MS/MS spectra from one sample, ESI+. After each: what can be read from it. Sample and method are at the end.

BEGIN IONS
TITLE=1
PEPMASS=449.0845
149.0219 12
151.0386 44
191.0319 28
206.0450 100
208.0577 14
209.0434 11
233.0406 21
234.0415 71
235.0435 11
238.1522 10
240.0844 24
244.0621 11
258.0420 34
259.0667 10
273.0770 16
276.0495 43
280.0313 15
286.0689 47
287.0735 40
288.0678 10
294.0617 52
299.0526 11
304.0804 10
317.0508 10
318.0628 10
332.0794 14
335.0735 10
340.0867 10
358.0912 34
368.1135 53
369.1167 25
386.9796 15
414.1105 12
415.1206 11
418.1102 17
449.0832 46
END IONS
The ion is C22H18NaO9+. Another ion of the same compound would help confirm this. Much of the strong signal is not assigned to this ion. tR 3.6 min.

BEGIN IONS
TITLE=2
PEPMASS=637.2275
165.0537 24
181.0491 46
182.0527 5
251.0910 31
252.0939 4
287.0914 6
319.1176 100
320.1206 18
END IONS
Tentative composition C34H37O12+. Another ion of the same compound would help confirm this. Estimated probability 0.59. tR 3.8 min.
Peak formulas, by exact mass: 165.0537 C9H9O3+; 181.0491 C9H9O4+; 251.0910 C13H15O5+; 287.0914 C16H15O5+; 319.1176 C17H19O6+

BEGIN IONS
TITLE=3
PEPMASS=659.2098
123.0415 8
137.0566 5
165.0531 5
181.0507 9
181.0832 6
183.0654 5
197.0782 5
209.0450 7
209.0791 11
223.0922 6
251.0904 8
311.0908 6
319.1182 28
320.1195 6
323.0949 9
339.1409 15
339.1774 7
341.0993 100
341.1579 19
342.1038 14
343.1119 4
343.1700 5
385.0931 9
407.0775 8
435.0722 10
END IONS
[2M+Na]+ of C17H18O6; a weak lead is Dechlorogriseofulvin, COC1=CC(=O)CC(C)C12Oc1cc(OC)cc(OC)c1C2=O or something close to it. Another ion of the same compound would help confirm this. Estimated probability 0.51. tR 3.8 min.
Peak formulas, by exact mass: 137.0566 C6H10NaO2+; 165.0531 C9H9O3+; 181.0832 C8H14NaO3+; 183.0654 C9H11O4+; 197.0782 C8H14NaO4+; 209.0791 C11H13O4+; 223.0922 C10H16NaO4+; 251.0904 C13H15O5+; 311.0908 C18H15O5+; 341.1579 C17H25O7+; 343.1119 C26H15O+

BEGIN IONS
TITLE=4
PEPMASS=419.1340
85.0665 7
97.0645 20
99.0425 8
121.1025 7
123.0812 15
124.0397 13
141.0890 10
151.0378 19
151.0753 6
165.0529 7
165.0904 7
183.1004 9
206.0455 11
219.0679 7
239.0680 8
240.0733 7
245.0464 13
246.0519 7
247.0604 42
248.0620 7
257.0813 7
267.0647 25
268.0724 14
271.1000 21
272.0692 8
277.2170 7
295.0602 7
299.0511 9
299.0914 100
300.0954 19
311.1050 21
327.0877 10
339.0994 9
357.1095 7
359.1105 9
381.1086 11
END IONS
Tentative composition C21H23O9+. Estimated probability 0.90. tR 3.8 min.
Peak formulas, by exact mass: 97.0645 C6H9O+; 151.0378 C8H7O3+; 151.0753 C9H11O2+; 165.0904 C10H13O2+; 183.1004 C10H15O3+; 247.0604 C13H11O5+; 267.0647 C16H11O4+; 268.0724 C16H12O4+•; 299.0914 C17H15O5+; 359.1105 C19H19O7+ loss of C2H4O2
Possible structures for C21H22O9 [M+H]+ (probability): Actofunicone, COC(=O)c1cc(OC)cc(OC)c1C(=O)c1coc(CC(C)OC(C)=O)cc1=O, p=0.35; not listed, p=0.65

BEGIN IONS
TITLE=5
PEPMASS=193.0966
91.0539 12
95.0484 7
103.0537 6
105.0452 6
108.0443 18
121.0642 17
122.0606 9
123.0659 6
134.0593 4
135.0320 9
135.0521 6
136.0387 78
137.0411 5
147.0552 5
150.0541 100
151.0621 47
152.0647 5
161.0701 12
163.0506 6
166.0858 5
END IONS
Formula candidates: C10H13N2O2+ (score 0.60, explains 72%). If right, neutral C10H12N2O2, [M+H]+. If C10H13N2O2+: assigned ions: 166.0858 C9H12NO2+, 163.0506 C8H7N2O2+, 161.0701 C9H9N2O+, 150.0541 C8H8NO2+, 147.0552 C8H7N2O+, 136.0387 C7H6NO2+, 134.0593 C8H8NO+, 121.0642 C8H9O+, 108.0443 C6H6NO+, 105.0452 C6H5N2+, 103.0537 C8H7+, 95.0484 C6H7O+, 91.0539 C7H7+. Losses from the precursor: CH4O to 161.0701. tR 4.1 min.

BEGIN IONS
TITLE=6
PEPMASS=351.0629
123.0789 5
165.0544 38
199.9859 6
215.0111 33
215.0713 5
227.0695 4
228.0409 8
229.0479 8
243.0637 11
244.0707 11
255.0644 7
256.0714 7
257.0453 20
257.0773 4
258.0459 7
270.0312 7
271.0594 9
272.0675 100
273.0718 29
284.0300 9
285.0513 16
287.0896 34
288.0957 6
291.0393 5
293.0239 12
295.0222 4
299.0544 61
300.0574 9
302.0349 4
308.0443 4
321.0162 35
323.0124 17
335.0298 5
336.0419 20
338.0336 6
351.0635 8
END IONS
Tentative composition C17H16ClO6+. Estimated probability 0.58. tR 4.1 min.
Peak formulas, by exact mass: 165.0544 C9H9O3+; 227.0695 C14H11O3+; 229.0479 C13H9O4+; 243.0637 C14H11O4+; 255.0644 C15H11O4+ loss of C2H5ClO2; 271.0594 C15H11O5+ loss of C2H5ClO; 272.0675 C15H12O5+•; 285.0513 C13H14ClO5+ loss of C4H2O; 287.0896 C16H15O5+ loss of CHClO; 321.0162 C15H10ClO6+ loss of C2H6; 335.0298 C16H12ClO6+ loss of CH4; 351.0635 C17H16ClO6+ precursor
Possible structures for C17H15ClO6 [M+H]+ (probability): griseophenone, COC1=CC(=O)C=C(C)C12Oc1c(Cl)c(OC)cc(OC)c1C2=O, p=0.45; not listed, p=0.55

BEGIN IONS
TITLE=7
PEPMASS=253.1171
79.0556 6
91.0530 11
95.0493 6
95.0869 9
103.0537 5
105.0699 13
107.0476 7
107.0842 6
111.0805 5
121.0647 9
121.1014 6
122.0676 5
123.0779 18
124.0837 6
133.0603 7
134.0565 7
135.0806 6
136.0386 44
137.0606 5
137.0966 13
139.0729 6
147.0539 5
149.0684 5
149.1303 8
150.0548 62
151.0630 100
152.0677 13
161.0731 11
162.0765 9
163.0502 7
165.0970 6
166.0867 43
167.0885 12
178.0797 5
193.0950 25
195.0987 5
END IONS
Formula candidates: C12H17N2O4+ (score 0.10, explains 47%). Losses from the precursor: C2H4O2 to 193.0950. Low-mass fragments fit 135.0806 C9H11O+, 121.1014 C9H13+, 121.0647 C8H9O+, 111.0805 C7H11O+, 105.0699 C8H9+, 95.0493 C6H7O+. tR 4.1 min.

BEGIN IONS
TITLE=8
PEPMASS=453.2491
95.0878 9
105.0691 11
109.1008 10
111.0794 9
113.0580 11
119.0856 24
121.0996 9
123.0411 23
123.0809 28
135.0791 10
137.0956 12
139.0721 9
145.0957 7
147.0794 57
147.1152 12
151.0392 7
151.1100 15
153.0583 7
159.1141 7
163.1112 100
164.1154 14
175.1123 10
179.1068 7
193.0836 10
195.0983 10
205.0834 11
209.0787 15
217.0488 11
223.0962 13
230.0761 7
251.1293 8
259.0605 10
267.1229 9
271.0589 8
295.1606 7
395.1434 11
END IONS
C24H37O8+; most likely C24H36O8 as [M+H]+. No structure assigned. This scan alone may not settle the call. Estimated probability 0.71. tR 4.1 min.
Peak formulas, by exact mass: 105.0691 C8H9+; 109.1008 C8H13+; 111.0794 C7H11O+; 119.0856 C9H11+; 135.0791 C9H11O+; 137.0956 C9H13O+; 147.0794 C10H11O+; 151.0392 C8H7O3+; 163.1112 C11H15O+; 179.1068 C11H15O2+; 217.0488 C12H9O4+; 223.0962 C12H15O4+; 267.1229 C14H19O5+

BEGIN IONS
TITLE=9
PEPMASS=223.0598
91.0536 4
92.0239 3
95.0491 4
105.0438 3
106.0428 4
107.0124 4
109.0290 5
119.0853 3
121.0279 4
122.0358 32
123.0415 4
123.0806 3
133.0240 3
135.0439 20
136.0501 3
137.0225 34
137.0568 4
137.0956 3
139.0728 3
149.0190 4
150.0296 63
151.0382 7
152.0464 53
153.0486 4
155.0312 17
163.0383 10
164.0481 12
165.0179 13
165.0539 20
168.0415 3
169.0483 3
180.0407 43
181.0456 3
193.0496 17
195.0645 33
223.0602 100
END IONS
The ion is C11H11O5+. Estimated probability 1.00. tR 4.2 min.
Peak formulas, by exact mass: 91.0536 C7H7+; 95.0491 C6H7O+; 109.0290 C6H5O2+; 121.0279 C7H5O2+; 122.0358 C7H6O2+•; 135.0439 C8H7O2+ loss of C3H4O3; 137.0225 C7H5O3+ loss of C4H6O2; 151.0382 C8H7O3+ loss of C3H4O2; 152.0464 C8H8O3+•; 163.0383 C9H7O3+ loss of C2H4O2; 165.0179 C8H5O4+ loss of C3H6O; 165.0539 C9H9O3+ loss of C2H2O2; 169.0483 C8H9O4+ loss of C3H2O; 180.0407 C9H8O4+•; 193.0496 C10H9O4+ loss of CH2O; 195.0645 C10H11O4+ loss of CO; 223.0602 C11H11O5+ precursor

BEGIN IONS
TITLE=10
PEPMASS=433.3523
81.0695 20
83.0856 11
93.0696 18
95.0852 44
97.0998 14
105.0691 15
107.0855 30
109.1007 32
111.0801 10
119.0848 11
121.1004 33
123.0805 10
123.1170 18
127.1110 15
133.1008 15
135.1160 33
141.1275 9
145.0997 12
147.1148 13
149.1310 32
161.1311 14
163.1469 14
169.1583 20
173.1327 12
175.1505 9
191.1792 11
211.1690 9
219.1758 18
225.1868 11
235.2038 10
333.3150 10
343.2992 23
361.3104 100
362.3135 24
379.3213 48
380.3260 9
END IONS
C24H49O6+; most likely C24H48O6 as [M+H]+. No structure assigned. Estimated probability 0.73. tR 4.5 min.
Peak formulas, by exact mass: 81.0695 C6H9+; 83.0856 C6H11+; 93.0696 C7H9+; 95.0852 C7H11+; 105.0691 C8H9+; 107.0855 C8H11+; 109.1007 C8H13+; 111.0801 C7H11O+; 119.0848 C9H11+; 121.1004 C9H13+; 123.1170 C9H15+; 127.1110 C8H15O+; 133.1008 C10H13+; 135.1160 C10H15+; 141.1275 C9H17O+; 145.0997 C11H13+; 149.1310 C11H17+; 161.1311 C12H17+; 163.1469 C12H19+; 169.1583 C11H21O+; 173.1327 C13H17+; 191.1792 C14H23+; 211.1690 C13H23O2+; 235.2038 C16H27O+; 333.3150 C23H41O+; 343.2992 C24H39O+ loss of H10O5; 361.3104 C24H41O2+ loss of H8O4
Possible structures for C24H48O6 [M+H]+ (probability): CCCCCCCC(O)C(O)CCC(O)C(O)CCCCCCCCCCC(=O)O (in silico), p=0.06; Tetrasclerol F, CCCCCCCCCC(O)C(O)CCC(O)C(O)CCCCCCCCC(=O)O, p=0.04; not listed, p=0.90

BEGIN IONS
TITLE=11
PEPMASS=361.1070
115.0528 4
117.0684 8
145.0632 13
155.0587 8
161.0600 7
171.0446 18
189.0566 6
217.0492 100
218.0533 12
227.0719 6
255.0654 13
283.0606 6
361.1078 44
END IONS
Unknown. tR 4.5 min.

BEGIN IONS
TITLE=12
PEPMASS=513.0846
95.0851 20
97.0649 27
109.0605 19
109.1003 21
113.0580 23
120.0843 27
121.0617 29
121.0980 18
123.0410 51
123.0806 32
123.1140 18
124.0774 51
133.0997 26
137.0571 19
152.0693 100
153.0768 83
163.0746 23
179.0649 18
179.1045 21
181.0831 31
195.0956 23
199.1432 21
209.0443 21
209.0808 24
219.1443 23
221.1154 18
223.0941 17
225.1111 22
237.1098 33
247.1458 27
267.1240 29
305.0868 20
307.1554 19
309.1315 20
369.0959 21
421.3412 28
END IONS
Low-mass fragments fit 109.1003 C8H13+, 97.0649 C6H9O+, 95.0851 C7H11+. tR 4.7 min.

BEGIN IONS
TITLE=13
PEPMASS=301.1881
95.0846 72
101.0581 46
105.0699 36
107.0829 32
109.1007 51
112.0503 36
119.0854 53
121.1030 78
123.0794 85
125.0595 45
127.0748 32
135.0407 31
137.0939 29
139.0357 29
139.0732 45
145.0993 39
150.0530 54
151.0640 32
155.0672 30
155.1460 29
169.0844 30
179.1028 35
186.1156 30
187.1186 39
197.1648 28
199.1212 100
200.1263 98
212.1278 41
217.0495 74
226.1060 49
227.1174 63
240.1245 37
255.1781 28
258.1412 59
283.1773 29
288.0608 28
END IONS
Losses from the precursor: H2O to 283.1773. Low-mass fragments fit 125.0595 C7H9O2+, 119.0854 C9H11+, 109.1007 C8H13+, 105.0699 C8H9+, 95.0846 C7H11+. tR 4.8 min.

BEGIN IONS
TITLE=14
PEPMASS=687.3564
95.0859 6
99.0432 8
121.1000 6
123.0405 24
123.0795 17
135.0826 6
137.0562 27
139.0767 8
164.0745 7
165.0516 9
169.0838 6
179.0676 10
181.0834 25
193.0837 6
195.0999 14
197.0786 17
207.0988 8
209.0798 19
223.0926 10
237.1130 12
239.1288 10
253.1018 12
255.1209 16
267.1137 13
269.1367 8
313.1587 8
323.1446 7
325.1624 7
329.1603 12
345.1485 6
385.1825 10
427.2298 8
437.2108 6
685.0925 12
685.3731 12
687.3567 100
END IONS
Low-mass fragments fit 121.1000 C9H13+, 95.0859 C7H11+. tR 5.2 min.

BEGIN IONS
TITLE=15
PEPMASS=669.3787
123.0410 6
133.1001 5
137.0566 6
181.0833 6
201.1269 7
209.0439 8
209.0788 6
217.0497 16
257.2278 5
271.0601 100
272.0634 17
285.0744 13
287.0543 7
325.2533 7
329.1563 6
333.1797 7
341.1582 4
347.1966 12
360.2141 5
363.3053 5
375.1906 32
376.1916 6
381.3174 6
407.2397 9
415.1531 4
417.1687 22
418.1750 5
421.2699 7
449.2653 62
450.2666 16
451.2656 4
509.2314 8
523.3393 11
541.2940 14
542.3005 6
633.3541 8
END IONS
Formula candidates: C34H59N2O7P2+ (score 0.12, explains 100%). tR 6.3 min.

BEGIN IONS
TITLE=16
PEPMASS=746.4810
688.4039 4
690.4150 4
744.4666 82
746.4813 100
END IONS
Formula candidates: C40H69NNaO10+ (score 0.30, explains 92%). tR 6.7 min.

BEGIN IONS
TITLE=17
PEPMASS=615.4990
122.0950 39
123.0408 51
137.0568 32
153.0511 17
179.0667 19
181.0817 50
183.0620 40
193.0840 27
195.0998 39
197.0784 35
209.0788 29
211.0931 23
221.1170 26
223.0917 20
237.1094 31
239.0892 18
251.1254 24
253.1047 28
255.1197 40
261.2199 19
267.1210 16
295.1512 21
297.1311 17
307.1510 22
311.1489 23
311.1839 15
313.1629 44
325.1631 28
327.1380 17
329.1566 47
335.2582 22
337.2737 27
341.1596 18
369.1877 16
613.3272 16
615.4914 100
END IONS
Unknown. tR 6.9 min.

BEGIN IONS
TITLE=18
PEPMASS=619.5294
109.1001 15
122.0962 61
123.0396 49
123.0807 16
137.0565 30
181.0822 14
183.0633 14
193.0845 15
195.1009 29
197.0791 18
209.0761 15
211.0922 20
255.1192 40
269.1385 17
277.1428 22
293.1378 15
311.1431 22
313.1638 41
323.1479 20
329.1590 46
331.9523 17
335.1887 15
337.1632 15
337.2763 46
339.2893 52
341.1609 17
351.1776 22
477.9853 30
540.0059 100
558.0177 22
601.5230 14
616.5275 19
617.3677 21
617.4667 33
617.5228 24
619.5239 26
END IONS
Tentative composition C39H71O5+. Much of the strong signal is not assigned to this ion. tR 7.6 min.

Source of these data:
Source: Pseudogymnoascus pannorum
Mass spectrometer: impact HD
Preparation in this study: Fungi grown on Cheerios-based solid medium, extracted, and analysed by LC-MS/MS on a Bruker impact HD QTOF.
Medium: Cheerios-based medium
Material: fungal culture extract
Dataset: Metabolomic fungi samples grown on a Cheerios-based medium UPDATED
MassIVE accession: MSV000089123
